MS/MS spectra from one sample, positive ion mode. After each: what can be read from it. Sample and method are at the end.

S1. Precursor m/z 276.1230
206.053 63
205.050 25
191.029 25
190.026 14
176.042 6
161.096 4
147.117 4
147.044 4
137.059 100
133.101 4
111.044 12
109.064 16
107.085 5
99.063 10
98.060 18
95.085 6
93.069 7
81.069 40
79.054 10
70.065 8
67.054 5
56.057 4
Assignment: Best ion formula, uncertain: C15H18NO4+. Possibly formed in the source. tR 11.3 min.
Peak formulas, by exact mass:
- 205.050: C11H9O4+ loss of C4H9N
- 190.026: C10H6O4+•
- 137.059: C8H9O2+
- 133.101: C10H13+
- 111.044: C6H7O2+
- 109.064: C7H9O+
- 107.085: C8H11+
- 98.060: C5H8NO+
- 95.085: C7H11+
- 93.069: C7H9+
- 81.069: C6H9+
- 79.054: C6H7+
- 70.065: C4H8N+
- 67.054: C5H7+

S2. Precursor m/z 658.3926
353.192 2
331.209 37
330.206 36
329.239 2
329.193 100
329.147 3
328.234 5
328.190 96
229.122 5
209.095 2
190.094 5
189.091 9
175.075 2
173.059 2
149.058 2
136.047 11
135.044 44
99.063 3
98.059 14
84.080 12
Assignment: Small ions: 98.059 C5H8NO+, 84.080 C5H10N+. tR 11.4 min.

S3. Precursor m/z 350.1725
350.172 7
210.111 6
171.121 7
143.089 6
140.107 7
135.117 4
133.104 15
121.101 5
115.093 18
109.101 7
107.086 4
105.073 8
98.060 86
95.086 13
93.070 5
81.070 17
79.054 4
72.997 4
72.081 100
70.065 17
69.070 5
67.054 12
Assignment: Tentatively Piperamide-C9:2, O=C(C=CCCCCC=Cc1ccc2c(c1)OCO2)N1CCCC1 (C20H25NO3, [M+Na]+). This ion alone may not settle the call. tR 11.1 min.
Peak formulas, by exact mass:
- 350.172: C20H25NNaO3+ (precursor)
- 140.107: C8H14NO+
- 135.117: C10H15+
- 121.101: C9H13+
- 109.101: C8H13+
- 107.086: C8H11+
- 98.060: C5H8NO+
- 95.086: C7H11+
- 93.070: C7H9+
- 81.070: C6H9+
- 72.081: C4H10N+
- 70.065: C4H8N+
- 69.070: C5H9+
- 67.054: C5H7+

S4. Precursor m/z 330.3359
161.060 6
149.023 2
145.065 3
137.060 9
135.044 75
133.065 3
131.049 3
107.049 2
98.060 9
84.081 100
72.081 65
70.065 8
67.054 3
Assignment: Best ion formula, uncertain: C20H44NO2+. tR 11.5 min.

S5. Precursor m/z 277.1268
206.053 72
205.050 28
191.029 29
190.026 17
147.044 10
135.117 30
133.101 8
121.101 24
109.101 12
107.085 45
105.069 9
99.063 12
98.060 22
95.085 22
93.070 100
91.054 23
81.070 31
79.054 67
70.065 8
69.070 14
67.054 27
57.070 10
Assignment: Best ion formula, uncertain: C15H18NO4+. What was isolated is the M+1 isotope of that ion. tR 11.1 min.

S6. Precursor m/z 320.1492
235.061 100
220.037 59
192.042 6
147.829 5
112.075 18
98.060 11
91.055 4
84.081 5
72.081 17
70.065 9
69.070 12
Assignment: C17H22NO5+; most likely C17H21NO5 as [M+H]+. No structure assigned. tR 11.1 min.
Peak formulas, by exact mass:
- 220.037: C11H8O5+•
- 112.075: C6H10NO+
- 98.060: C5H8NO+
- 91.055: C7H7+
- 84.081: C5H10N+
- 72.081: C4H10N+
- 70.065: C4H8N+
- 69.070: C5H9+

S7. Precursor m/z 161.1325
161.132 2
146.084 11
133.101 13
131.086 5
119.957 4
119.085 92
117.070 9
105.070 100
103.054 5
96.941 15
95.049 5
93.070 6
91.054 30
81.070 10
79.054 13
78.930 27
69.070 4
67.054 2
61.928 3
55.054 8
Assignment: Best ion formula, uncertain: C12H17+. tR 11.2 min.
Peak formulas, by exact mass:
- 161.132: C12H17+ (precursor)
- 133.101: C10H13+ loss of C2H4
- 131.086: C10H11+ loss of C2H6
- 119.085: C9H11+ loss of C3H6
- 117.070: C9H9+ loss of C3H8
- 105.070: C8H9+ loss of C4H8
- 103.054: C8H7+ loss of C4H10
- 93.070: C7H9+ loss of C5H8
- 91.054: C7H7+ loss of C5H10
- 81.070: C6H9+ loss of C6H8
- 79.054: C6H7+ loss of C6H10
- 69.070: C5H9+ loss of C7H8
- 55.054: C4H7+
Possible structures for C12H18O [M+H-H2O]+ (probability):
- 10% 1-ethenyl-2-methyl-5-prop-1-en-2-ylcyclohex-2-en-1-ol, C=CC1(O)CC(C(=C)C)CC=C1C
- 10% CC1(C)C2CC=C(C3(O)CC3)C1C2
- 3% 3-(6,6-dimethyl-2-bicyclo[3.1.1]hept-2-enyl)prop-2-en-1-ol, CC1(C)C2CC=C(C=CCO)C1C2
- 77% something else

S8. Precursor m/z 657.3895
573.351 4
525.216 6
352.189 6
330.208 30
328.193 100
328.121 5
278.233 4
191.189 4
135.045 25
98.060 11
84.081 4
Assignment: C38H54N2NaO6+; most likely C19H27NO3 as [2M+Na]+. No structure assigned. This ion alone may not settle the call. tR 11.4 min.
Peak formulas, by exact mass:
- 352.189: C22H26NO3+
- 330.208: C23H26N2+•
- 328.193: C23H24N2+•
- 98.060: C5H8NO+
- 84.081: C5H10N+

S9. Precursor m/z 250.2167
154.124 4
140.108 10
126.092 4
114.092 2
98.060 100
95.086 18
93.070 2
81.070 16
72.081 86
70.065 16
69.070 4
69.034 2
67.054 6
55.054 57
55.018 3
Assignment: C16H28NO+; most likely C16H27NO as [M+H]+. No structure assigned. tR 11.5 min.
Peak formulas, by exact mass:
- 98.060: C5H8NO+
- 95.086: C7H11+
- 81.070: C6H9+
- 72.081: C4H10N+
- 70.065: C4H8N+
- 69.070: C5H9+
- 67.054: C5H7+
- 55.054: C4H7+

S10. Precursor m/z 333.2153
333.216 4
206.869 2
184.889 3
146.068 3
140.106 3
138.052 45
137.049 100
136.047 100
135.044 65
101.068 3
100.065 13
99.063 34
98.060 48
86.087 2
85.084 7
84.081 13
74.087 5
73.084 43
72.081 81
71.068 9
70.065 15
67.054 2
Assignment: Small ions: 98.060 C5H8NO+, 84.081 C5H10N+, 72.081 C4H10N+, 70.065 C4H8N+. tR 11.4 min.

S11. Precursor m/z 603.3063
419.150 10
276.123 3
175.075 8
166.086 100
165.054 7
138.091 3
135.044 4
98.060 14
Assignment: Small ions: 166.086 C9H12NO2+, 98.060 C5H8NO+. tR 11.3 min.

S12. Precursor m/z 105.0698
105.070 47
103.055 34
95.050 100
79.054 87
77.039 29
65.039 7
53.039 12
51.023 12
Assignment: The ion is C8H9+. tR 11.2 min.
Peak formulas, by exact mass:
- 105.070: C8H9+ (precursor)
- 79.054: C6H7+ loss of C2H2
- 77.039: C6H5+ loss of C2H4
- 65.039: C5H5+ loss of C3H4
- 53.039: C4H5+ loss of C4H4
- 51.023: C4H3+ loss of C4H6

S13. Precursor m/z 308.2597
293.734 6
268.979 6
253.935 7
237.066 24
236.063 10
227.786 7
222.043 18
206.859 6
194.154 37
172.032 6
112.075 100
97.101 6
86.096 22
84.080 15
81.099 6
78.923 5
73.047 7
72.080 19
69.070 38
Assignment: Small ions: 112.075 C6H10NO+, 97.101 C7H13+, 86.096 C5H12N+, 84.080 C5H10N+, 72.080 C4H10N+, 69.070 C5H9+. Possible markers: 86.096 (leucine or isoleucine immonium). tR 11.2 min.

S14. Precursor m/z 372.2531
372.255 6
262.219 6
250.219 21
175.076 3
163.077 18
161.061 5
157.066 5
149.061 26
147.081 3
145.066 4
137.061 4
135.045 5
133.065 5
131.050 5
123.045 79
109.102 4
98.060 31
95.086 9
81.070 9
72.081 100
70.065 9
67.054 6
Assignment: Small ions: 98.060 C5H8NO+, 95.086 C7H11+, 81.070 C6H9+, 72.081 C4H10N+, 70.065 C4H8N+, 67.054 C5H7+. tR 11.5 min.

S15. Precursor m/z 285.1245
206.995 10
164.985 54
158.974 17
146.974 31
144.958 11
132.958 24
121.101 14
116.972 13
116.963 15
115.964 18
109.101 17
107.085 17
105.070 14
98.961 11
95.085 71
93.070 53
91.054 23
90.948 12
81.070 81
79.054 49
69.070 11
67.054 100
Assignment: Ranked ion formulas (unconfirmed): C14H22O4P+ (score 0.09, explains 62%). Small ions: 121.101 C9H13+, 109.101 C8H13+, 107.085 C8H11+, 105.070 C8H9+, 95.085 C7H11+, 93.070 C7H9+, 91.054 C7H7+, 81.070 C6H9+, 79.054 C6H7+, 69.070 C5H9+, 67.054 C5H7+. Possible markers: 91.054 (benzyl or tropylium). tR 11.6 min.

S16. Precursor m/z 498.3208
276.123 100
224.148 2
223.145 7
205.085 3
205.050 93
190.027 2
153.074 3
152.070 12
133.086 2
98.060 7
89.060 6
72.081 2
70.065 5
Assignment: Small ions: 152.070 C8H10NO2+, 98.060 C5H8NO+, 89.060 C4H9O2+. tR 11.5 min.

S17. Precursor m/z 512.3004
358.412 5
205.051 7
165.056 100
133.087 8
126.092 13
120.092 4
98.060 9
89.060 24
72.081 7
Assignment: Small ions: 98.060 C5H8NO+, 89.060 C4H9O2+, 72.081 C4H10N+. Possible markers: 89.060 (polyethylene glycol unit). tR 11.5 min.

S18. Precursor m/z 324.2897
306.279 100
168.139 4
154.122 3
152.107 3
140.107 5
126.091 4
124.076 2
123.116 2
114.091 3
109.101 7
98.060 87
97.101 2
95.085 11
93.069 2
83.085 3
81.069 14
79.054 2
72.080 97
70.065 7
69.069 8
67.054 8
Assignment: Tentatively the lipid FA 16:1;O amide of pyrrolidine (C20H37NO2, [M+H]+). tR 11.6 min.
Peak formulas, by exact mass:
- 306.279: C20H36NO+ loss of H2O
- 140.107: C8H14NO+
- 126.091: C7H12NO+
- 109.101: C8H13+
- 98.060: C5H8NO+
- 95.085: C7H11+
- 81.069: C6H9+
- 72.080: C4H10N+
- 70.065: C4H8N+
- 69.069: C5H9+
- 67.054: C5H7+

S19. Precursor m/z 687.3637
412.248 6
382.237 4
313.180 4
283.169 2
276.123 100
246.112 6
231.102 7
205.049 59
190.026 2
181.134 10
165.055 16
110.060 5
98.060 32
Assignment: Ranked ion formulas (unconfirmed): C40H51N2O8+ (score 0.13, explains 96%). Small ions: 98.060 C5H8NO+. tR 11.3 min.

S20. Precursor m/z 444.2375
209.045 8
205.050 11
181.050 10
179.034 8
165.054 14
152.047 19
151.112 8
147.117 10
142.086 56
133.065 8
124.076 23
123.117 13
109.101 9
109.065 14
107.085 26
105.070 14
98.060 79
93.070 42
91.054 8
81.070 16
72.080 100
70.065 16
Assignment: Best ion formula, uncertain: C25H34NO6+. tR 11.5 min.
Peak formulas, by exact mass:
- 209.045: C10H9O5+
- 205.050: C11H9O4+
- 181.050: C9H9O4+
- 179.034: C9H7O4+
- 165.054: C9H9O3+
- 152.047: C8H8O3+•
- 151.112: C10H15O+
- 147.117: C11H15+
- 142.086: C7H12NO2+
- 133.065: C9H9O+
- 124.076: C7H10NO+
- 123.117: C9H15+
- 109.101: C8H13+
- 109.065: C7H9O+
- 107.085: C8H11+
- 105.070: C8H9+
- 98.060: C5H8NO+
- 93.070: C7H9+
- 91.054: C7H7+
- 81.070: C6H9+
- 72.080: C4H10N+
- 70.065: C4H8N+

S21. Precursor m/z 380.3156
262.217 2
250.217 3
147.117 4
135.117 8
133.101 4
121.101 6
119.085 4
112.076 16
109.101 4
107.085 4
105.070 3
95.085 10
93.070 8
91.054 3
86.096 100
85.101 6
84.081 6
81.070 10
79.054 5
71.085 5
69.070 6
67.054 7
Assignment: Tentatively the lipid FA 18:2;O2 amide of piperidine (C23H41NO3, [M+H]+). tR 11.5 min.
Peak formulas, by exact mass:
- 147.117: C11H15+
- 135.117: C10H15+
- 133.101: C10H13+
- 121.101: C9H13+
- 119.085: C9H11+
- 112.076: C6H10NO+
- 109.101: C8H13+
- 107.085: C8H11+
- 95.085: C7H11+
- 93.070: C7H9+
- 86.096: C5H12N+
- 85.101: C6H13+
- 84.081: C5H10N+
- 81.070: C6H9+
- 79.054: C6H7+
- 71.085: C5H11+
- 69.070: C5H9+
- 67.054: C5H7+

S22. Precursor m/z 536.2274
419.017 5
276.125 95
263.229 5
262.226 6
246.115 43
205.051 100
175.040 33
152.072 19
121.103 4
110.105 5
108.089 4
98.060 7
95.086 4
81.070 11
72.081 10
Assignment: Small ions: 98.060 C5H8NO+, 81.070 C6H9+, 72.081 C4H10N+. tR 11.6 min.

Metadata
Source: Piper
MS platform: Orbitrap ID-X
Preparation in this study: Leaf tissue extracted with ethanol/water (75:25); LC-HRMS on Orbitrap ID-X, dd-MS2 acquisition, 1 uL injection.
Material: leaf
Method: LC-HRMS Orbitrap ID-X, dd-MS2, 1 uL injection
Extract: ethanol/water 75:25
Dataset: Piper Plants LC-HRMS Screening
